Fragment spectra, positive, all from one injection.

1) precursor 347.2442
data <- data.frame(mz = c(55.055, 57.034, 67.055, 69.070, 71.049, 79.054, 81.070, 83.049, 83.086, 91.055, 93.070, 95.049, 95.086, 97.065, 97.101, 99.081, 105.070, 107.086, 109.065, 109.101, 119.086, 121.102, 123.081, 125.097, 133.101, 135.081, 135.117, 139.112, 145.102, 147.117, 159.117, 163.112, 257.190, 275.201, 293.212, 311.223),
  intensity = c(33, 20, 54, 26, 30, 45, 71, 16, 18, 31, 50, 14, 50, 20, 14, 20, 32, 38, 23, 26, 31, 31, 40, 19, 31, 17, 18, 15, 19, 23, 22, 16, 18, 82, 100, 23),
  ion = c("C4H7+", "C3H5O+", "C5H7+", "C5H9+", "C4H7O+", "C6H7+", "C6H9+", "C5H7O+", "C6H11+", "C7H7+", "C7H9+", "C6H7O+", "C7H11+", "C6H9O+", "C7H13+", "C6H11O+", "C8H9+", "C8H11+", "C7H9O+", "C8H13+", "C9H11+", "C9H13+", "C8H11O+", "C8H13O+", "C10H13+", "C9H11O+", "C10H15+", "C9H15O+", "C11H13+", "C11H15+", "C12H15+ loss of C6H20O6", "C11H15O+ loss of C7H20O5", "C18H25O+ loss of H10O5", "C18H27O2+ loss of H8O4", "C18H29O3+ loss of 3 H2O", "C18H31O4+ loss of 2 H2O"))
ID: Likely formula C18H34O6 ([M+H]+, ion C18H35O6+). Class: Fatty Acyls. Observed at 312 s.
Candidates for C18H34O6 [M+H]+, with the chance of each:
  Phloionic acid, O=C(O)CCCCCCCC(O)C(O)CCCCCCCC(=O)O: 0.30
  not listed: 0.70

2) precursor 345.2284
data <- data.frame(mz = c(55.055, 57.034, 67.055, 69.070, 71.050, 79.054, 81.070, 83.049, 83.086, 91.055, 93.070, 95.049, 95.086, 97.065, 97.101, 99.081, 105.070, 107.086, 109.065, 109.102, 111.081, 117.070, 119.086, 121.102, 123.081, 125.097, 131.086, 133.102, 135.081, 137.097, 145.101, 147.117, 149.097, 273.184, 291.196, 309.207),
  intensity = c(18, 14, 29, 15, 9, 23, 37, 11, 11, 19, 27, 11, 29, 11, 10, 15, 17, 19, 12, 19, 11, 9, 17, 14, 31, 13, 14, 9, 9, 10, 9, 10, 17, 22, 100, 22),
  ion = c("C4H7+", "C3H5O+", "C5H7+", "C5H9+", "C4H7O+", "C6H7+", "C6H9+", "C5H7O+", "C6H11+", "C7H7+", "C7H9+", "C6H7O+", "C7H11+", "C6H9O+", "C7H13+", "C6H11O+", "C8H9+", "C8H11+", "C7H9O+", "C8H13+", "C7H11O+", "C9H9+", "C9H11+", "C9H13+", "C8H11O+", "C8H13O+", "C10H11+", "C10H13+", "C9H11O+", "C9H13O+", "C11H13+", "C11H15+ loss of C7H18O6", "C10H13O+ loss of C8H20O5", "C18H25O2+ loss of H8O4", "C18H27O3+ loss of 3 H2O", "C18H29O4+ loss of 2 H2O"))
ID: Likely formula C18H32O6 ([M+H]+, ion C18H33O6+). Observed at 312 s.
Candidates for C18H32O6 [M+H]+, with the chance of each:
  delta14-10-PhytoF, CCC(O)C=CC1OC(C(O)CCCCCCCC(=O)O)CC1O: 0.07
  FA 18:2+4O, CCC(O)C1CC(O)C(C=CC(O)CCCCCCCC(=O)O)O1: 0.06
  delta10-13-PhytoF, CCC1OC(C(O)C=CC(O)CCCCCCCC(=O)O)CC1O: 0.04
  delta14-9-PhytoF, CCC(O)C=CC(O)C1CC(O)C(CCCCCCCC(=O)O)O1: 0.04
  not listed: 0.79

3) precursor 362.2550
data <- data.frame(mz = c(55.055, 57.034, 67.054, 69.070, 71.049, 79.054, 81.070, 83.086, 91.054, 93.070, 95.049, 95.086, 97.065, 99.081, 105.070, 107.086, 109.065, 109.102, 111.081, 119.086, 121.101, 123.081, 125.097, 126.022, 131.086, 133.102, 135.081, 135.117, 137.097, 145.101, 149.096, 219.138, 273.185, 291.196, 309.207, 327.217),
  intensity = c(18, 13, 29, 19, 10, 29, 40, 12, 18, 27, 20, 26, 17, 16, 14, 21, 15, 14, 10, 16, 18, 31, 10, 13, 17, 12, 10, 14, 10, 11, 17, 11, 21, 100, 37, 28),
  ion = c("C4H7+", "C3H5O+", "C5H7+", "C5H9+", "C4H7O+", "C6H7+", "C6H9+", "C6H11+", "C7H7+", "C7H9+", "C6H7O+", "C7H11+", "C6H9O+", "C6H11O+", "C8H9+", "C8H11+", "C7H9O+", "C8H13+", "C7H11O+", "C9H11+", "C9H13+", "C8H11O+", "C8H13O+", NA, "C10H11+", "C10H13+", "C9H11O+", "C10H15+", "C9H13O+", "C11H13+", "C10H13O+", NA, "C18H25O2+ loss of H11NO4", "C18H27O3+ loss of H9NO3", "C18H29O4+ loss of 2 H2O + NH3", "C18H31O5+ loss of H2O + NH3"))
ID: Likely formula C18H32O6 ([M+NH4]+, ion C18H36NO6+). A better scan would help confirm this. Observed at 313 s.
Candidates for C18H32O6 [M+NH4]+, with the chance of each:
  delta14-10-PhytoF, CCC(O)C=CC1OC(C(O)CCCCCCCC(=O)O)CC1O: 0.11
  delta14-9-PhytoF, CCC(O)C=CC(O)C1CC(O)C(CCCCCCCC(=O)O)O1: 0.06
  FA 18:2+4O, CCC(O)C1CC(O)C(C=CC(O)CCCCCCCC(=O)O)O1: 0.05
  delta10-13-PhytoF, CCC1OC(C(O)C=CC(O)CCCCCCCC(=O)O)CC1O: 0.04
  not listed: 0.74

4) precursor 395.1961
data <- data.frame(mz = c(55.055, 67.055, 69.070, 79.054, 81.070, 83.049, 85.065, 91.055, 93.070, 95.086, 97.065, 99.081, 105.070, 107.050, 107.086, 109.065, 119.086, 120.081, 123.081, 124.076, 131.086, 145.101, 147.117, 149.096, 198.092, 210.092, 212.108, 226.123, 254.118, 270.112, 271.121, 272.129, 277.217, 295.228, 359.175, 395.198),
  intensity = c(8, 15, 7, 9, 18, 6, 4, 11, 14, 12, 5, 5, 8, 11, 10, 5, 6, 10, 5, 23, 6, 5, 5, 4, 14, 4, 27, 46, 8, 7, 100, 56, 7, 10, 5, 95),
  ion = c("C4H7+", "C5H7+", "C5H9+", "C6H7+", "C6H9+", "C5H7O+", "C5H9O+", "C7H7+", "C7H9+", "C7H11+", "C6H9O+", "C6H11O+", "C8H9+", "C7H7O+", "C8H11+", "C7H9O+", "C9H11+", "C8H10N+", "C8H11O+", "C7H10NO+", "C10H11+", "C11H13+", "C11H15+", "C10H13O+", "C13H12NO+ loss of C10H15NO3", "C14H12NO+ loss of C9H15NO3", "C14H14NO+ loss of C9H13NO3", "C15H16NO+ loss of C8H11NO3", "C16H16NO2+ loss of C7H11NO2", "C16H16NO3+ loss of C7H11NO", NA, "C16H18NO3+ loss of C7H9NO", NA, NA, "C23H23N2O2+ loss of 2 H2O", "C23H27N2O4+ precursor"))
ID: Likely formula C23H26N2O4 ([M+H]+, ion C23H27N2O4+). A better scan would help confirm this. Observed at 315 s.

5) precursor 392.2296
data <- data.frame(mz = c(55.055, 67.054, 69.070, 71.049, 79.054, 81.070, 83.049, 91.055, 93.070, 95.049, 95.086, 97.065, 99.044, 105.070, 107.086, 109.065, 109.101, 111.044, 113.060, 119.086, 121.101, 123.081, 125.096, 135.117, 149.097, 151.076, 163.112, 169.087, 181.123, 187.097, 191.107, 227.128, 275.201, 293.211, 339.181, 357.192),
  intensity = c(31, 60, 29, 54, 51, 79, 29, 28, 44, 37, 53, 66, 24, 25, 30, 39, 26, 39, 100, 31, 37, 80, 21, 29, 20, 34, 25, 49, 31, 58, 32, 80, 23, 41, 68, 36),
  ion = c("C4H7+", "C5H7+", "C5H9+", "C4H7O+", "C6H7+", "C6H9+", "C5H7O+", "C7H7+", "C7H9+", "C6H7O+", "C7H11+", "C6H9O+", "C5H7O2+", "C8H9+", "C8H11+", "C7H9O+", "C8H13+", "C6H7O2+", "C6H9O2+", "C9H11+", "C9H13+", "C8H11O+", "C8H13O+", "C10H15+", "C10H13O+", "C9H11O2+", "C11H15O+", "C9H13O3+", "C11H17O2+", "C9H15O4+", "C12H15O2+", "C12H19O4+ loss of C6H15NO4", NA, NA, "C18H27O6+ loss of 2 H2O + NH3", "C18H29O7+ loss of H2O + NH3"))
ID: Ion formula probably C18H34NO8+. A better scan would help confirm this. Observed at 315 s.

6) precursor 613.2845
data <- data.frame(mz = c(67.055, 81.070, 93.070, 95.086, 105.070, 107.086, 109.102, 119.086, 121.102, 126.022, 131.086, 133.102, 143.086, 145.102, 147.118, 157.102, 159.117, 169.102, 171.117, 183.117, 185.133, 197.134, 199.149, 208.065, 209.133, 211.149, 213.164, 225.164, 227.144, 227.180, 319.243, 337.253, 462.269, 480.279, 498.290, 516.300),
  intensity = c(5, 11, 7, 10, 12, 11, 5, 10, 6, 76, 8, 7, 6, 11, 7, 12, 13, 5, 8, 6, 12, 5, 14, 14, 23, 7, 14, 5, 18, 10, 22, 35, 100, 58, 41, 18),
  ion = c("C5H7+", "C6H9+", "C7H9+", "C7H11+", "C8H9+", "C8H11+", "C8H13+", "C9H11+", "C9H13+", "C2H8NO3S+", "C10H11+", "C10H13+", "C11H11+", "C11H13+", "C11H15+", "C12H13+", "C12H15+", "C13H13+", "C13H15+", "C14H15+", "C14H17+", "C15H17+", "C15H19+", "C7H14NO4S+", NA, "C16H19+", "C16H21+", "C17H21+", "C16H19O+", "C17H23+", NA, NA, NA, NA, "C23H48NO6S2+ loss of C3HNO4", "C26H46NO7S+ loss of H3NO3S"))
ID: [M+NH4]+ of C26H45NO10S2; a weak lead is 3-Sulfocholyltaurine, CC(CCC(=O)NCCS(=O)(=O)O)C1CCC2C3C(O)CC4CC(OS(=O)(=O)O)CCC4(C)C3CC(O)C12C or something close to it. Class: Steroids and steroid derivatives. Observed at 315 s.
Candidates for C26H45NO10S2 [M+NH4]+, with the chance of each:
  3-Sulfocholyltaurine, CC(CCC(=O)NCCS(=O)(=O)O)C1CCC2C3C(O)CC4CC(OS(=O)(=O)O)CCC4(C)C3CC(O)C12C: 0.26
  CC(CCC(=O)NCCS(=O)(=O)O)C1CCC2C3C(OS(=O)(=O)O)CC4CC(O)CCC4(C)C3CC(O)C12C: 0.16
  not listed: 0.58

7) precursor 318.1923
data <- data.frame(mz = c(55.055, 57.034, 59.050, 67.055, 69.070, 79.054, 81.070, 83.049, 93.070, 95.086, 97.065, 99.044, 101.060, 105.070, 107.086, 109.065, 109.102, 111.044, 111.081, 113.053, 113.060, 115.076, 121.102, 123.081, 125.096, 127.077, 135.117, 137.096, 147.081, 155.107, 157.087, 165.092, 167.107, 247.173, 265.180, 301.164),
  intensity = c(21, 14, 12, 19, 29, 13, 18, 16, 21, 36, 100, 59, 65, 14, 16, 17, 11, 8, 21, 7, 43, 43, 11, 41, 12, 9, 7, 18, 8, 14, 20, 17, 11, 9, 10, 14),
  ion = c("C4H7+", "C3H5O+", "C3H7O+", "C5H7+", "C5H9+", "C6H7+", "C6H9+", "C5H7O+", "C7H9+", "C7H11+", "C6H9O+", "C5H7O2+", "C5H9O2+", "C8H9+", "C8H11+", "C7H9O+", "C8H13+", "C6H7O2+", "C7H11O+", NA, "C6H9O2+", "C6H11O2+", "C9H13+ loss of C6H15NO6", "C8H11O+ loss of C7H17NO5", "C8H13O+ loss of C7H15NO5", "C7H11O2+ loss of C8H17NO4", "C10H15+ loss of C5H13NO6", "C9H13O+ loss of C6H15NO5", "C10H11O+ loss of C5H17NO5", "C9H15O2+ loss of C6H13NO4", "C8H13O3+ loss of C7H15NO3", "C10H13O2+ loss of C5H15NO4", "C10H15O2+ loss of C5H13NO4", NA, NA, "C15H25O6+ loss of NH3"))
ID: Likely formula C15H24O6 ([M+NH4]+, ion C15H28NO6+). A better scan would help confirm this. Observed at 316 s.

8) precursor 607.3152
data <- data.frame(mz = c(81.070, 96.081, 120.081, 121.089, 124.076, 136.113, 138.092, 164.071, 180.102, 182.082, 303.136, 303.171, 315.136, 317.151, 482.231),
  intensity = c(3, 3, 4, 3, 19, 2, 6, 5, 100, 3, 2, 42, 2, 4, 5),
  ion = c(NA, NA, NA, NA, "C7H10NO+", NA, "C8H12NO+", "C9H10NO2+", "C10H14NO2+", NA, NA, "C17H23N2O3+", NA, NA, NA))
ID: Likely formula C33H42N4O7 ([M+H]+, ion C33H43N4O7+). Class: Tetrapyrroles and derivatives. Observed at 316 s.

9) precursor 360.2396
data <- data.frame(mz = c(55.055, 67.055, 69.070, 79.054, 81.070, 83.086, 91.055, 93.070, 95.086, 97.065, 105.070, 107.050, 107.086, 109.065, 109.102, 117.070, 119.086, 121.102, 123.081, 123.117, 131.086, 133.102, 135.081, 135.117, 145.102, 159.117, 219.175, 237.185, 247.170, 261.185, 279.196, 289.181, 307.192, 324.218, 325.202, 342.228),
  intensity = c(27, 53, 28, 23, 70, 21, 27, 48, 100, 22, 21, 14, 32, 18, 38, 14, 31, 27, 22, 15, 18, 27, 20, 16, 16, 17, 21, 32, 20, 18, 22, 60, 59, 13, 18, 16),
  ion = c("C4H7+", "C5H7+", "C5H9+", "C6H7+", "C6H9+", "C6H11+", "C7H7+", "C7H9+", "C7H11+", "C6H9O+", "C8H9+", "C7H7O+", "C8H11+", "C7H9O+", "C8H13+", "C9H9+", "C9H11+", "C9H13+", "C8H11O+", "C9H15+", "C10H11+", "C10H13+", "C9H11O+", "C10H15+", "C11H13+", "C12H15+", "C15H23O+ loss of C3H11NO5", "C15H25O2+ loss of C3H9NO4", "C16H23O2+ loss of C2H11NO4", "C17H25O2+ loss of CH9NO4", "C17H27O3+ loss of CH7NO3", "C18H25O3+ loss of H9NO3", "C18H27O4+ loss of 2 H2O + NH3", "C18H30NO4+ loss of 2 H2O", "C18H29O5+ loss of H2O + NH3", "C18H32NO5+ loss of H2O"))
ID: Ion formula C18H34NO6+; adduct and structure open. A better scan would help confirm this. Observed at 318 s.

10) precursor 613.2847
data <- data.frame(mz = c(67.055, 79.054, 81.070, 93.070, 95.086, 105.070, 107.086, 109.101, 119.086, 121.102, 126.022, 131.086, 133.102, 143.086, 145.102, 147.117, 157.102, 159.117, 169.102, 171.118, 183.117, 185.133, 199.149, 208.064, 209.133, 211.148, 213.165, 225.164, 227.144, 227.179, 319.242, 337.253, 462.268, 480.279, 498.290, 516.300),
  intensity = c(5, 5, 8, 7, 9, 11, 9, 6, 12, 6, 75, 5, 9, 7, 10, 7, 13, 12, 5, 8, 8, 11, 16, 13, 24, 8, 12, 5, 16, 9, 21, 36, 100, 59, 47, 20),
  ion = c("C5H7+", "C6H7+", "C6H9+", "C7H9+", "C7H11+", "C8H9+", "C8H11+", "C8H13+", "C9H11+", "C9H13+", "C2H8NO3S+", "C10H11+", "C10H13+", "C11H11+", "C11H13+", "C11H15+", "C12H13+", "C12H15+", "C13H13+", "C13H15+", "C14H15+", "C14H17+", "C15H19+", "C7H14NO4S+", NA, "C16H19+", "C16H21+", "C17H21+", "C16H19O+", "C17H23+", NA, NA, NA, NA, "C23H48NO6S2+ loss of C3HNO4", "C26H46NO7S+ loss of H3NO3S"))
ID: [M+NH4]+ of C26H45NO10S2; a weak lead is 3-Sulfocholyltaurine, CC(CCC(=O)NCCS(=O)(=O)O)C1CCC2C3C(O)CC4CC(OS(=O)(=O)O)CCC4(C)C3CC(O)C12C or something close to it. Class: Steroids and steroid derivatives. Observed at 319 s.
Candidates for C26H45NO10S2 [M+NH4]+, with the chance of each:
  3-Sulfocholyltaurine, CC(CCC(=O)NCCS(=O)(=O)O)C1CCC2C3C(O)CC4CC(OS(=O)(=O)O)CCC4(C)C3CC(O)C12C: 0.26
  CC(CCC(=O)NCCS(=O)(=O)O)C1CCC2C3C(OS(=O)(=O)O)CC4CC(O)CCC4(C)C3CC(O)C12C: 0.16
  not listed: 0.58

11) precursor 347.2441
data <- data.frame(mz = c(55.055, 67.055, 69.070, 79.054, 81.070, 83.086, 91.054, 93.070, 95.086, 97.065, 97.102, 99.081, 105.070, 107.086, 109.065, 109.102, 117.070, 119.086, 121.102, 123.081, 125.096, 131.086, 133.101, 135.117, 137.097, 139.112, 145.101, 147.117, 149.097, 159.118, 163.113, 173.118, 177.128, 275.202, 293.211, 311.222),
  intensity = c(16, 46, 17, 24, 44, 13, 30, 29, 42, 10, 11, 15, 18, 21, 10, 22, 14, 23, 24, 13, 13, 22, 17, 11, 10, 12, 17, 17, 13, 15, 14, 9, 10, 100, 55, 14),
  ion = c("C4H7+", "C5H7+", "C5H9+", "C6H7+", "C6H9+", "C6H11+", "C7H7+", "C7H9+", "C7H11+", "C6H9O+", "C7H13+", "C6H11O+", "C8H9+", "C8H11+", "C7H9O+", "C8H13+", "C9H9+", "C9H11+", "C9H13+", "C8H11O+", "C8H13O+", "C10H11+", "C10H13+", "C10H15+", "C9H13O+", "C9H15O+", "C11H13+", "C11H15+", "C10H13O+ loss of C8H22O5", "C12H15+ loss of C6H20O6", "C11H15O+ loss of C7H20O5", "C9H17O3+ loss of C9H18O3", "C12H17O+ loss of C6H18O5", "C18H27O2+ loss of H8O4", "C18H29O3+ loss of 3 H2O", "C18H31O4+ loss of 2 H2O"))
ID: Likely formula C18H34O6 ([M+H]+, ion C18H35O6+). Class: Fatty Acyls. Observed at 319 s.
Candidates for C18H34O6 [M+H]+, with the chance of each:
  Phloionic acid, O=C(O)CCCCCCCC(O)C(O)CCCCCCCC(=O)O: 0.30
  not listed: 0.70

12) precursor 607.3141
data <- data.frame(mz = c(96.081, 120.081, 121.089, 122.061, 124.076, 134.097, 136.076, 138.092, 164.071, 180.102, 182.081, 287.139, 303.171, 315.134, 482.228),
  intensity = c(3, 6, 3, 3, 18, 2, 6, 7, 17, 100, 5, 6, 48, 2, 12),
  ion = c(NA, "C8H10N+", NA, NA, "C7H10NO+", NA, "C8H10NO+", "C8H12NO+", "C9H10NO2+", "C10H14NO2+", "C9H12NO3+", "C16H19N2O3+", "C17H23N2O3+", NA, "C26H32N3O6+ loss of C7H11NO"))
ID: Likely formula C33H42N4O7 ([M+H]+, ion C33H43N4O7+). Class: Tetrapyrroles and derivatives. Observed at 320 s.

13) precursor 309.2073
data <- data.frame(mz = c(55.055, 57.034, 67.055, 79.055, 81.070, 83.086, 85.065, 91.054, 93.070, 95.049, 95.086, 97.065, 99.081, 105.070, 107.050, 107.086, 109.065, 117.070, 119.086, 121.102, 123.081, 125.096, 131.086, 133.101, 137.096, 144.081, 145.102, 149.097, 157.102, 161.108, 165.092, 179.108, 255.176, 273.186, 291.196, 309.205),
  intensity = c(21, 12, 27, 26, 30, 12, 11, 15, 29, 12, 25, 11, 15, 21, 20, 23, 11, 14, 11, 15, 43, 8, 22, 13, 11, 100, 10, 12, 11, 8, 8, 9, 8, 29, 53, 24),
  ion = c("C4H7+", "C3H5O+", "C5H7+", "C6H7+", "C6H9+", "C6H11+", "C5H9O+", "C7H7+", "C7H9+", "C6H7O+", "C7H11+", "C6H9O+", "C6H11O+", "C8H9+", "C7H7O+", "C8H11+", "C7H9O+", "C9H9+ loss of C9H20O4", "C9H11+ loss of C9H18O4", "C9H13+ loss of C9H16O4", "C8H11O+ loss of C10H18O3", "C8H13O+ loss of C10H16O3", "C10H11+ loss of C8H18O4", "C10H13+ loss of C8H16O4", "C9H13O+ loss of C9H16O3", NA, "C11H13+ loss of C7H16O4", "C10H13O+ loss of C8H16O3", "C12H13+ loss of C6H16O4", NA, "C10H13O2+ loss of C8H16O2", "C11H15O2+ loss of C7H14O2", "C18H23O+ loss of 3 H2O", "C18H25O2+ loss of 2 H2O", "C18H27O3+ loss of H2O", "C18H29O4+ precursor"))
ID: Ion formula probably C18H29O4+. A better scan would help confirm this. Observed at 321 s.

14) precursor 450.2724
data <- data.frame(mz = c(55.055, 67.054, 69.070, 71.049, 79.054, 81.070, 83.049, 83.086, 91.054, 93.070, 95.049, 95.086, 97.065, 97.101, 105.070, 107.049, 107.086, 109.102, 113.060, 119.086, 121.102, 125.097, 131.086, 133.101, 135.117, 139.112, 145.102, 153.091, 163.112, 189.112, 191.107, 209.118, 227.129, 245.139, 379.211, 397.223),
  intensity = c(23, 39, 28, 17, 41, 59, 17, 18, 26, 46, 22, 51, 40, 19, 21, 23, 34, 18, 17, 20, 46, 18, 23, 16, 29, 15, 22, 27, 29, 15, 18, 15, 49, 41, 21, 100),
  ion = c("C4H7+", "C5H7+", "C5H9+", "C4H7O+", "C6H7+", "C6H9+", "C5H7O+", "C6H11+", "C7H7+", "C7H9+", "C6H7O+", "C7H11+", "C6H9O+", "C7H13+", "C8H9+", "C7H7O+", "C8H11+", "C8H13+", "C6H9O2+", "C9H11+", "C9H13+", "C8H13O+", "C10H11+", "C10H13+", "C10H15+", "C9H15O+", "C11H13+", "C9H13O2+", "C11H15O+", "C9H17O4+", "C12H15O2+", "C12H17O3+", "C12H19O4+", "C12H21O5+", "C21H31O6+ loss of H9NO3", "C21H33O7+ loss of 2 H2O + NH3"))
ID: Likely formula C21H36O9 ([M+NH4]+, ion C21H40NO9+). Observed at 321 s.

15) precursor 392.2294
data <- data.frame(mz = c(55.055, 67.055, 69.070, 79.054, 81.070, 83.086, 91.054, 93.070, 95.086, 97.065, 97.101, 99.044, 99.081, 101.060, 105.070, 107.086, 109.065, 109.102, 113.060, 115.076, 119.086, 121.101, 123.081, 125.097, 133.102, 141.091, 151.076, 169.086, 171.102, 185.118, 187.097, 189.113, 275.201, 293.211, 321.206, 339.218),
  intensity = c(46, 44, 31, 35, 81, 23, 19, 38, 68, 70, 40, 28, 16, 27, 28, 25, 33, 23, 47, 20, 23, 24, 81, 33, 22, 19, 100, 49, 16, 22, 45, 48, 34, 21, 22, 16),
  ion = c("C4H7+", "C5H7+", "C5H9+", "C6H7+", "C6H9+", "C6H11+", "C7H7+", "C7H9+", "C7H11+", "C6H9O+", "C7H13+", "C5H7O2+", "C6H11O+", "C5H9O2+", "C8H9+", "C8H11+", "C7H9O+", "C8H13+", "C6H9O2+", "C6H11O2+", "C9H11+", "C9H13+", "C8H11O+", "C8H13O+", "C10H13+", "C8H13O2+", "C9H11O2+", "C9H13O3+", "C9H15O3+", "C10H17O3+", "C9H15O4+", "C9H17O4+", NA, NA, NA, NA))
ID: Likely formula C18H30O8 ([M+NH4]+, ion C18H34NO8+). Observed at 322 s.
Candidates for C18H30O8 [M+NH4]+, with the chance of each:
  9-(8-carboxyoctanoylperoxy)-9-oxononanoic acid, O=C(O)CCCCCCCC(=O)OOC(=O)CCCCCCCC(=O)O: 0.15
  not listed: 0.85

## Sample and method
Sample origin: Mus musculus
Instrument: Q Exactive
Title: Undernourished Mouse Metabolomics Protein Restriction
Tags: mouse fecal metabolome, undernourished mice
